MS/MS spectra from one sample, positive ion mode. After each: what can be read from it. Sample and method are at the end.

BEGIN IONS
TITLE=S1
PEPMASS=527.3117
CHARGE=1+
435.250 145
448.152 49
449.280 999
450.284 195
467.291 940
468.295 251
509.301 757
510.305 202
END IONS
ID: Ion C30H43N2O6+, likely [M+H]+ of C30H42N2O6; structure open. (p = 0.76). RT = 29.7 min.
Assigned peaks: 449.280 C28H37N2O3+ (loss of C2H6O3); 467.291 C28H39N2O4+ (loss of C2H4O2); 509.301 C30H41N2O5+ (loss of H2O)

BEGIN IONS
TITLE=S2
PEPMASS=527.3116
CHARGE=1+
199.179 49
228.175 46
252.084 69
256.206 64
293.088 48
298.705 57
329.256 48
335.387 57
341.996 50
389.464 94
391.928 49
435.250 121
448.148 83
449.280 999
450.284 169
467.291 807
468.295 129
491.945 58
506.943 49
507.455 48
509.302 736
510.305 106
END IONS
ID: Ion C30H43N2O6+, likely [M+H]+ of C30H42N2O6; structure open. (p = 0.74). RT = 29.8 min.
Assigned peaks: 228.175 C16H22N+; 256.206 C18H26N+; 435.250 C23H35N2O6+ (loss of C7H8); 449.280 C28H37N2O3+ (loss of C2H6O3); 467.291 C28H39N2O4+ (loss of C2H4O2); 509.302 C30H41N2O5+ (loss of H2O)

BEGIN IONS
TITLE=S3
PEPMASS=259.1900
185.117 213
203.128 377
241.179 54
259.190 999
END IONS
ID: Tentative composition C14H27O4+. (p = 0.79). RT = 30.3 min.
Candidates for C14H26O4 [M+H]+, with the chance of each: 5% Diisobutyl adipate, CC(C)COC(=O)CCCCC(=O)OCC(C)C; 5% dibutyladipate, CCCCOC(=O)CCCCC(=O)OCCCC; 90% not listed
Assigned peaks: 185.117 C10H17O3+ (loss of C4H10O); 203.128 C10H19O4+ (loss of C4H8); 241.179 C14H25O3+ (loss of H2O); 259.190 C14H27O4+ (precursor)

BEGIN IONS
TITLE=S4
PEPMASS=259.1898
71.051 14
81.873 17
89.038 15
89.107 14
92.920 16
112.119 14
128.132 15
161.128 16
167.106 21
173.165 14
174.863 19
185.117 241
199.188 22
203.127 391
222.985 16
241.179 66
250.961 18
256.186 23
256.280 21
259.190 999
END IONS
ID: Ion C14H27O4+, likely [M+H]+ of C14H26O4; structure open. A better scan would help confirm this. (p = 0.79). RT = 30.4 min.
Candidates for C14H26O4 [M+H]+, with the chance of each: 8% dibutyladipate, CCCCOC(=O)CCCCC(=O)OCCCC; 4% Diisobutyl adipate, CC(C)COC(=O)CCCCC(=O)OCC(C)C; 3% 10-butoxy-10-oxodecanoic acid, CCCCOC(=O)CCCCCCCCC(=O)O (in silico); 85% not listed
Assigned peaks: 185.117 C10H17O3+ (loss of C4H10O); 203.127 C10H19O4+ (loss of C4H8); 241.179 C14H25O3+ (loss of H2O); 259.190 C14H27O4+ (precursor)

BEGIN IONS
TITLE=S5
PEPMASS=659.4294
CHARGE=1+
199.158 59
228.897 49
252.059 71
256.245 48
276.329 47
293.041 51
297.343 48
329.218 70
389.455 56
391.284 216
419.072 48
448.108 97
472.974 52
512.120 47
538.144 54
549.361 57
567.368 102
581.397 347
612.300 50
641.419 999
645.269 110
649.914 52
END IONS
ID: Ion C42H59O6+, likely [M+H]+ of C42H58O6; structure open. Likely class: Prenol lipids. A better scan would help confirm this. (p = 0.87). RT = 29.3 min.
Candidates for C42H58O6 [M+H]+, with the chance of each: 38% Fucoxanthin, CC(=O)OC1CC(C)(C)C(=C=CC(C)=CC=CC(C)=CC=CC=C(C)C=CC=C(C)C(=O)CC23OC2(C)CC(O)CC3(C)C)C(C)(O)C1; 8% CC12CCC#CC(O)C34C(C1)C1=CC(=O)C5C67CCCCC5(CCC6C(C)(C(O)CO)C(O)CC7)C1(C)CC3(O)C=CC1CCCC14C2; 54% not listed
Assigned peaks: 391.284 C24H39O4+; 567.368 C35H51O6+ (loss of C7H8); 581.397 C40H53O3+ (loss of C2H6O3); 641.419 C42H57O5+ (loss of H2O)

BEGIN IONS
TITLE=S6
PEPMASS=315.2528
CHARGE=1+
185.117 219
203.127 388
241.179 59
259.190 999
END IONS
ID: [M+H]+ of C18H34O4, probably Dibutyl sebacate, CCCCOC(=O)CCCCCCCCC(=O)OCCCC. Likely class: Fatty Acyls. (p = 0.87). RT = 30.4 min.
Candidates for C18H34O4 [M+H]+, with the chance of each: 87% Dibutyl sebacate, CCCCOC(=O)CCCCCCCCC(=O)OCCCC; 13% not listed
Assigned peaks: 185.117 C10H17O3+; 203.127 C10H19O4+; 241.179 C14H25O3+ from *C(=O)CCCCCCCCC(=O)OCCCC; 259.190 C14H27O4+ from *OC(=O)CCCCCCCCC(=O)OCCCC

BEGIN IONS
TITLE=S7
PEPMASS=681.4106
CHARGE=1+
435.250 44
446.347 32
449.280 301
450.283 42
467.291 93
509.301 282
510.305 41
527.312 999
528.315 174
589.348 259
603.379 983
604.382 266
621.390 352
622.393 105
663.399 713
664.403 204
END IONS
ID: Tentatively Fucoxanthin, CC(=O)OC1CC(C)(C)C(=C=CC(C)=CC=CC(C)=CC=CC=C(C)C=CC=C(C)C(=O)CC23OC2(C)CC(O)CC3(C)C)C(C)(O)C1 (C42H58O6, [M+Na]+). RT = 29.7 min

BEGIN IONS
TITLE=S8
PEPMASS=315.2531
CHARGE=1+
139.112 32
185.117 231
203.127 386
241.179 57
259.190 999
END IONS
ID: [M+H]+ of C18H34O4, probably Dibutyl sebacate, CCCCOC(=O)CCCCCCCCC(=O)OCCCC. Likely class: Fatty Acyls. (p = 0.87). RT = 30.4 min.
Candidates for C18H34O4 [M+H]+, with the chance of each: 87% Dibutyl sebacate, CCCCOC(=O)CCCCCCCCC(=O)OCCCC; 13% not listed
Assigned peaks: 185.117 C10H17O3+; 203.127 C10H19O4+; 241.179 C14H25O3+ from *C(=O)CCCCCCCCC(=O)OCCCC; 259.190 C14H27O4+ from *OC(=O)CCCCCCCCC(=O)OCCCC

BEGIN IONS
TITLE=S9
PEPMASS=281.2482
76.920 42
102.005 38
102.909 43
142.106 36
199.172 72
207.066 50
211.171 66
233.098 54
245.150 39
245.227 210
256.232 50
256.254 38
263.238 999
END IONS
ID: Neutral losses: H2O to 263.238, 2 H2O to 245.227. Tentative formulas, best first: C18H33O2+ 0.65. Top candidate: [M+H]+ of C18H32O2. Assuming C18H33O2+: assigned ions: 263.238 C18H31O+, 245.227 C18H29+. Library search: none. RT = 31.1 min

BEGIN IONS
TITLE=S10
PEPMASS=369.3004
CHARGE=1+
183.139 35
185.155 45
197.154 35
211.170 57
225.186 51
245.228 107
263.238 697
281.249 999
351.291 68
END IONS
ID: Ion C22H41O4+, likely [M+H]+ of C22H40O4; structure open. RT = 31.0 min

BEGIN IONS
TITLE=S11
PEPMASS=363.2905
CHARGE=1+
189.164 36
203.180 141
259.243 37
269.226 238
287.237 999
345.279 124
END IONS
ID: Tentative composition C23H39O3+. (p = 0.59). RT = 31.3 min.
Assigned peaks: 203.180 C15H23+; 269.226 C20H29+ (loss of C3H10O3); 287.237 C20H31O+ (loss of C3H8O2); 345.279 C23H37O2+ (loss of H2O)

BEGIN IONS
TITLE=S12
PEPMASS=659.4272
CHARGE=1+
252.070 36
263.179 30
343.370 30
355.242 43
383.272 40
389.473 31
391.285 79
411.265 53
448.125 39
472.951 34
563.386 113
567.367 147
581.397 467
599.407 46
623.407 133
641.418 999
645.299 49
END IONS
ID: Tentative formulas, best first: C35H64O9P+ 0.59; C40H60NaO6+ 0.26. Top candidate: [M+H]+ of C35H63O9P. Assuming C35H64O9P+: peaks explained: 641.418 C35H62O8P+, 623.407 C35H60O7P+, 599.407 C33H60O7P+, 581.397 C33H58O6P+, 567.367 C28H56O9P+, 563.386 C33H56O5P+, 411.265 C23H40O4P+, 391.285 C24H39O4+, 355.242 C27H31+. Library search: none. RT = 29.5 min

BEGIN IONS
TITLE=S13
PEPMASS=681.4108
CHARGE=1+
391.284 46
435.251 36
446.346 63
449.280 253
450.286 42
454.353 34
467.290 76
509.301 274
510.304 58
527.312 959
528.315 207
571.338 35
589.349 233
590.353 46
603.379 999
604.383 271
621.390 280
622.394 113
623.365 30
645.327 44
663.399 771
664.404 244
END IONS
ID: Composition C42H58NaO6+; not identified further. RT = 29.8 min

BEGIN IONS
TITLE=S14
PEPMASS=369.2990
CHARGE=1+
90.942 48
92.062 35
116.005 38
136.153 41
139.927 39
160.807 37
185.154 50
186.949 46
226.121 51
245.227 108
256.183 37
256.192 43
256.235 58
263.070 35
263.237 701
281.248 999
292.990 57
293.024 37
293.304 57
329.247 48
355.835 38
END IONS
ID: Tentative formulas, best first: C22H41O4+ 0.26. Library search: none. RT = 31.2 min

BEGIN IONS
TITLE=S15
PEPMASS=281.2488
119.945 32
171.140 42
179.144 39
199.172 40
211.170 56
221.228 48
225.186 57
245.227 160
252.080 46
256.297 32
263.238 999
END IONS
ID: Neutral losses: H2O to 263.238, 2 H2O to 245.227. No confident formula. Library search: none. RT = 31.0 min

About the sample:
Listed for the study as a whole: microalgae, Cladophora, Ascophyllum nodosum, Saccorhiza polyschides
Instrument: LTQ Orbitrap
Run details: extract: ethyl acetate
Title: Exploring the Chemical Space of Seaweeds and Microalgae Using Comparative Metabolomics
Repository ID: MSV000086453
